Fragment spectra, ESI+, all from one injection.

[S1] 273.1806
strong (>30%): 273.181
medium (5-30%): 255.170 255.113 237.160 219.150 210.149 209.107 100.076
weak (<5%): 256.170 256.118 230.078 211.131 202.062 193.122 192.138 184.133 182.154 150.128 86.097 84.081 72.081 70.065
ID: Ion formula probably C13H25N2O4+. This scan alone may not settle the call. Eluted at 118 s.
Assigned peaks: 70.065 = C4H8N+; 72.081 = C4H10N+; 84.081 = C5H10N+; 86.097 = C5H12N+; 100.076 = C5H10NO+; 150.128 = C10H16N+; 182.154 = C11H20NO+ loss of C2H5NO3; 184.133 = C10H18NO2+ loss of C3H7NO2; 192.138 = C12H18NO+ loss of CH7NO3; 193.122 = C12H17O2+ loss of CH8N2O2; 210.149 = C12H20NO2+ loss of CH5NO2; 219.150 = C13H19N2O+ loss of 3 H2O; 237.160 = C13H21N2O2+ loss of 2 H2O; 255.170 = C13H23N2O3+ loss of H2O; 273.181 = precursor

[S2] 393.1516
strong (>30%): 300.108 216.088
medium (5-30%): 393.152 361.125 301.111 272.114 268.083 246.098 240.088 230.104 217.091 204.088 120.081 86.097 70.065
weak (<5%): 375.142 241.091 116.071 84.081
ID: Tentatively COC(=O)NC(C(=O)OC)C(O)Cc1c(C)nc2n(C)c3nc[nH]c3c(=O)n12 (C16H20N6O6, [M+H]+). Likely class: Carboxylic acids and derivatives. Eluted at 118 s.
Ranked candidates for C16H20N6O6 [M+H]+: 0.66 COC(=O)NC(C(=O)OC)C(O)Cc1c(C)nc2n(C)c3nc[nH]c3c(=O)n12; 0.03 COC(=O)NC(CC(O)c1c(C)nc2n(C)c3nc[nH]c3c(=O)n12)C(=O)OC (in silico); 0.31 something else
Assigned peaks: 70.065 = C4H8N+; 84.081 = C5H10N+; 86.097 = C5H12N+; 116.071 = C5H10NO2+; 120.081 = C8H10N+; 204.088 = C9H10N5O+; 216.088 = C10H10N5O+; 300.108 = C14H14N5O3+ loss of C2H7NO3; 361.125 = C15H17N6O5+ loss of CH4O; 375.142 = C16H19N6O5+ loss of H2O; 393.152 = precursor

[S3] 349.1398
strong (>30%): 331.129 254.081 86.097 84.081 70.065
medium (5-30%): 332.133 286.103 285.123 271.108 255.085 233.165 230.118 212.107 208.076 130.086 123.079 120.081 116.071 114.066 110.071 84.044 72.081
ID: Losses from the precursor: H2O to 331.129. By mass alone: 120.081 C8H10N+, 116.071 C5H10NO2+, 86.097 C5H12N+, 84.081 C5H10N+, 84.044 C4H6NO+, 72.081 C4H10N+, 70.065 C4H8N+. Formula: undetermined. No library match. Eluted at 119 s.

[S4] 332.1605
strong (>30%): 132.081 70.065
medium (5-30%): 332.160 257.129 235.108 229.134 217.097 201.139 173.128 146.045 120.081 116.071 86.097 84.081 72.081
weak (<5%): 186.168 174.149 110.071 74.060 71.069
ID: Ranked ion formulas (unconfirmed): C17H22N3O4+, score 0.66. Top candidate: [M+H]+ of C17H21N3O4. If C17H22N3O4+: fragment formulas: 257.129 C15H17N2O2+, 235.108 C12H15N2O3+, 229.134 C14H17N2O+, 217.097 C12H13N2O2+, 201.139 C13H17N2+, 173.128 C8H17N2O2+, 146.045 C5H8NO4+, 132.081 C9H10N+, 120.081 C8H10N+, 116.071 C5H10NO2+, 110.071 C5H8N3+, 86.097 C5H12N+, 84.081 C5H10N+, 74.060 C3H8NO+, 72.081 C4H10N+, 70.065 C4H8N+. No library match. Eluted at 112 s.

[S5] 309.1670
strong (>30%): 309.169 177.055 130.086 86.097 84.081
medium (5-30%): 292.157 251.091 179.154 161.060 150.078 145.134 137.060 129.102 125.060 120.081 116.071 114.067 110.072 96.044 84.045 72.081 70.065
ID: By mass alone: 145.134 C7H17N2O+, 130.086 C6H12NO2+, 129.102 C6H13N2O+, 120.081 C8H10N+, 116.071 C5H10NO2+, 86.097 C5H12N+, 84.081 C5H10N+, 84.045 C4H6NO+, 72.081 C4H10N+, 70.065 C4H8N+. Ranked ion formulas (unconfirmed): C13H21N6O3+, score 0.21. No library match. Eluted at 118 s.

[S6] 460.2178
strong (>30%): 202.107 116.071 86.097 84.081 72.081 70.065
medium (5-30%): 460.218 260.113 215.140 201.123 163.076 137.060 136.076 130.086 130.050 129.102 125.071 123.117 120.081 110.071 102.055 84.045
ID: Likely formula C25H31N3O4 ([M+Na]+, ion C25H31N3NaO4+). Eluted at 114 s.
Ranked candidates for C25H31N3O4 [M+Na]+: 0.14 Dicoumaroyl Spermidine, O=C(C=Cc1ccc(O)cc1)NCCCCNCCCNC(=O)C=Cc1ccc(O)cc1; 0.13 O=C1CC(c2ccc(O)cc2)NCCCN(C(=O)C=Cc2ccc(O)cc2)CCCCN1; 0.08 Lunarine, O=C1CCC23C=CC(=O)NCCCCNCCCNC(=O)C=Cc4ccc(c2c4)OC3C1; 0.65 something else
Assigned peaks: 70.065 = C4H8N+; 72.081 = C4H10N+; 84.045 = C4H6NO+; 84.081 = C5H10N+; 86.097 = C5H12N+; 102.055 = C4H8NO2+; 110.071 = C5H8N3+; 116.071 = C5H10NO2+; 120.081 = C8H10N+; 123.117 = C9H15+; 125.071 = C6H9N2O+; 129.102 = C6H13N2O+; 130.050 = C5H8NO3+; 130.086 = C6H12NO2+; 136.076 = C8H10NO+; 137.060 = C8H9O2+; 163.076 = C10H11O2+; 201.123 = C9H17N2O3+; 202.107 = C9H16NO4+; 260.113 = C12H17N2NaO3+•; 460.218 = precursor

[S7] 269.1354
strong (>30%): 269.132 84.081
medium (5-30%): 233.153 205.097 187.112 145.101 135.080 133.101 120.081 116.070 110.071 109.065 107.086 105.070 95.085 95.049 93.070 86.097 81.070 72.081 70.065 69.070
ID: By mass alone: 145.101 C11H13+, 133.101 C10H13+, 120.081 C8H10N+, 116.070 C5H10NO2+, 107.086 C8H11+, 105.070 C8H9+, 95.085 C7H11+, 93.070 C7H9+, 84.081 C5H10N+, 81.070 C6H9+, 72.081 C4H10N+, 70.065 C4H8N+, 69.070 C5H9+. Formula: undetermined. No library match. Eluted at 113 s.

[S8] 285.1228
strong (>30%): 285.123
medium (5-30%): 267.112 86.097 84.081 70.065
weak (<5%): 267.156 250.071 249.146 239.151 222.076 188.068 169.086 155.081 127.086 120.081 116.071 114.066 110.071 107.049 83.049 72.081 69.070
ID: Composition C16H17N2O3+; not identified further. This scan alone may not settle the call. Eluted at 115 s.
Assigned peaks: 69.070 = C5H9+; 70.065 = C4H8N+; 72.081 = C4H10N+; 83.049 = C5H7O+; 84.081 = C5H10N+; 107.049 = C7H7O+; 116.071 = C5H10NO2+; 120.081 = C8H10N+; 127.086 = C6H11N2O+; 155.081 = C7H11N2O2+; 169.086 = C9H13O3+; 267.112 = C16H15N2O2+ loss of H2O; 285.123 = precursor

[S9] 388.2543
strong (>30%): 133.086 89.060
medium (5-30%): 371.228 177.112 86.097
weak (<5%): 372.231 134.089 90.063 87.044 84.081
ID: [M+NH4]+ of C16H34O9, probably Octaethylene glycol, OCCOCCOCCOCCOCCOCCOCCOCCO. Likely class: Organooxygen compounds. Eluted at 119 s.
Ranked candidates for C16H34O9 [M+NH4]+: 0.89 Octaethylene glycol, OCCOCCOCCOCCOCCOCCOCCOCCO; 0.11 something else
Assigned peaks: 87.044 = C4H7O2+; 89.060 = C4H9O2+; 133.086 = C6H13O3+; 177.112 = C8H17O4+; 371.228 = C16H35O9+ loss of NH3

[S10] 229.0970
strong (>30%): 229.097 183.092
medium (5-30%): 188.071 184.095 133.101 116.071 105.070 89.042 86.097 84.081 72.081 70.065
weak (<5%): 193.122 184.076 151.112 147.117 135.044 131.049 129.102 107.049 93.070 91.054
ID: Likely formula C13H12N2O2 ([M+H]+, ion C13H13N2O2+). Eluted at 113 s.
Assigned peaks: 70.065 = C4H8N+; 91.054 = C7H7+; 93.070 = C7H9+; 105.070 = C8H9+; 107.049 = C7H7O+; 131.049 = C9H7O+ loss of C4H6N2O; 133.101 = C10H13+ loss of C3N2O2; 135.044 = C8H7O2+ loss of C5H6N2; 183.092 = C12H11N2+ loss of CH2O2; 184.076 = C12H10NO+ loss of CH3NO; 188.071 = C11H10NO2+ loss of C2H3N; 229.097 = precursor

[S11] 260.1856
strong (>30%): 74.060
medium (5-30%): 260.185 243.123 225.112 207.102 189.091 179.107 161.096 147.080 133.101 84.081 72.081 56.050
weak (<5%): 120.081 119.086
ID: Ion formula probably C13H26NO4+. Eluted at 119 s.
Assigned peaks: 56.050 = C3H6N+; 72.081 = C4H10N+; 74.060 = C3H8NO+; 84.081 = C5H10N+; 119.086 = C9H11+; 120.081 = C8H10N+; 133.101 = C10H13+; 147.080 = C10H11O+; 161.096 = C11H13O+ loss of C2H13NO3; 179.107 = C11H15O2+ loss of C2H11NO2; 260.185 = precursor

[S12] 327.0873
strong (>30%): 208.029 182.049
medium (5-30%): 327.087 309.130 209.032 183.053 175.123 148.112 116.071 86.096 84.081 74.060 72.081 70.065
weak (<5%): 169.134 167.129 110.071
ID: Tentatively CSc1nc(NC(=O)NC(C(=O)O)C(C)O)c2[nH]cnc2n1 (C11H14N6O4S, [M+H]+). Eluted at 120 s.
Ranked candidates for C11H14N6O4S [M+H]+: 0.51 CSc1nc(NC(=O)NC(C(=O)O)C(C)O)c2[nH]cnc2n1; 0.49 something else
Assigned peaks: 70.065 = C4H8N+; 72.081 = C4H10N+; 74.060 = C3H8NO+; 84.081 = C5H10N+; 86.096 = C5H12N+; 110.071 = C5H8N3+; 116.071 = C5H10NO2+; 167.129 = C8H15N4+; 182.049 = C6H8N5S+; 208.029 = C7H6N5OS+; 327.087 = precursor

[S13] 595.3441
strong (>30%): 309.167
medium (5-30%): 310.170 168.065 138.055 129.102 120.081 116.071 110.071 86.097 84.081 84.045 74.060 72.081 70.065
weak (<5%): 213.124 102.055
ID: By mass alone: 120.081 C8H10N+, 116.071 C5H10NO2+, 86.097 C5H12N+, 84.081 C5H10N+, 84.045 C4H6NO+, 74.060 C3H8NO+, 72.081 C4H10N+, 70.065 C4H8N+. Formula: undetermined. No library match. Eluted at 118 s.

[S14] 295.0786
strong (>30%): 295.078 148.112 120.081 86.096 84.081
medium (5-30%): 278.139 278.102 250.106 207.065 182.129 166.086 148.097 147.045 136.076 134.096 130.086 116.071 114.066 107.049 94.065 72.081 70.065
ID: Ion formula probably C10H19N2O4S2+. This scan alone may not settle the call. Eluted at 116 s.
Ranked candidates for C10H18N2O4S2 [M+H]+: 0.30 CCC(C)C1=NC(C(=O)NCCS(=O)(=O)O)CS1; 0.70 something else
Assigned peaks: 70.065 = C4H8N+; 72.081 = C4H10N+; 84.081 = C5H10N+; 86.096 = C5H12N+; 94.065 = C6H8N+; 107.049 = C7H7O+; 116.071 = C5H10NO2+; 120.081 = C8H10N+; 130.086 = C6H12NO2+; 134.096 = C9H12N+; 136.076 = C8H10NO+; 147.045 = C9H7O2+; 148.097 = C6H14NO3+; 148.112 = C10H14N+; 166.086 = C9H12NO2+; 295.078 = precursor

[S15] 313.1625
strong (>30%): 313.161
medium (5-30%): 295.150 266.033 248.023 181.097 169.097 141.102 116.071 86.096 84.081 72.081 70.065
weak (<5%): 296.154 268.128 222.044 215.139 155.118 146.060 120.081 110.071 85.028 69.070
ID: By mass alone: 120.081 C8H10N+, 116.071 C5H10NO2+, 86.096 C5H12N+, 85.028 C4H5O2+, 84.081 C5H10N+, 72.081 C4H10N+, 70.065 C4H8N+, 69.070 C5H9+. Formula: undetermined. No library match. Eluted at 120 s.

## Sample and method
Source: Mus musculus
Acquired on: Q Exactive
Preparation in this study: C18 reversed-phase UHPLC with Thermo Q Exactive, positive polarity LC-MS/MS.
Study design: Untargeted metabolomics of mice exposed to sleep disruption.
Strain: C57BL/6N
Treatment: sleep disruption (group not specified)
Method: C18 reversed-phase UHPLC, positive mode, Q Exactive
Title: ONR MouseStudy
Repository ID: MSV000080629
